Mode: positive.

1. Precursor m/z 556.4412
large (over 33%): 133.0860 [C6H13O3+],89.0603 [C4H9O2+],371.2275 [C16H35O9+],177.1123 [C8H17O4+],539.4153 [C28H59O9+]. medium (8 to 33%): 257.2470 [C16H33O2+],556.4411 [precursor],301.2741 [C18H37O3+],415.2867,221.1383 [C10H21O5+],85.1018 [C6H13+]. small (up to 8%): 57.0709 [C4H9+],71.0863 [C5H11+],117.0914 [C6H13O2+],283.1757 [C12H27O7+],327.2017 [C14H31O8+],184.0738,71.9932,451.3621 [C24H51O7+],99.1175,213.2228,265.1651.
ID: Tentatively Octaethylene glycol monododecyl ether, CCCCCCCCCCCCOCCOCCOCCOCCOCCOCCOCCOCCO or a related isomer (C28H58O9, [M+NH4]+). Likely class: Organooxygen compounds. tR 650 s.
Possible structures for C28H58O9 [M+NH4]+ (probability): Octaethylene glycol monododecyl ether, CCCCCCCCCCCCOCCOCCOCCOCCOCCOCCOCCOCCO (0.64); CCCCCCCCCCCOCC(C)OCCOCCOCCOCCOCCOCCOCCO (0.03); CCCCCCCCCCOCC(C)OCC(C)OCCOCCOCCOCCOCCOCCO (0.03); something else (0.30)

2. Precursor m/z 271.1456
large (over 33%): 215.0833 [C10H16O3P+],159.0206 [C6H8O3P+]. medium (8 to 33%): 57.0708 [C4H9+]. small (up to 8%): 235.2070,233.0946,225.2214,217.1961,97.1015,81.0706,83.0862.
ID: Likely formula C14H23O3P ([M+H]+, ion C14H24O3P+). tR 651 s.
Possible structures for C14H23O3P [M+H]+ (probability): (2,4-ditert-butylphenyl) dihydrogen phosphite, CC(C)(C)c1ccc(OP(O)O)c(C(C)(C)C)c1 (0.19); something else (0.81)

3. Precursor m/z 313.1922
large (over 33%): 215.0832 [C10H16O3P+],271.2266. medium (8 to 33%): 71.0224,271.1460 [C14H24O3P+],159.0205 [C6H8O3P+]. small (up to 8%): 296.2953,253.2174,95.0862,57.0709,71.0191,109.1018,217.1953,83.0861,91.0547,137.1329,97.1016.
ID: Best ion formula, uncertain: C17H30O3P+. This scan alone may not settle the call. tR 649 s.

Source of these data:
Organism or sample type: Mus musculus
Instrument: Q Exactive
Material: whole brain
Extract: chloroform lipid extract, 3x diluted
Genotype: wild type
Project: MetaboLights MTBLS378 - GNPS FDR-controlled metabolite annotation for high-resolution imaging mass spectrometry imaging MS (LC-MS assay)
Keywords: GNPS Metabolomics MetaboLights
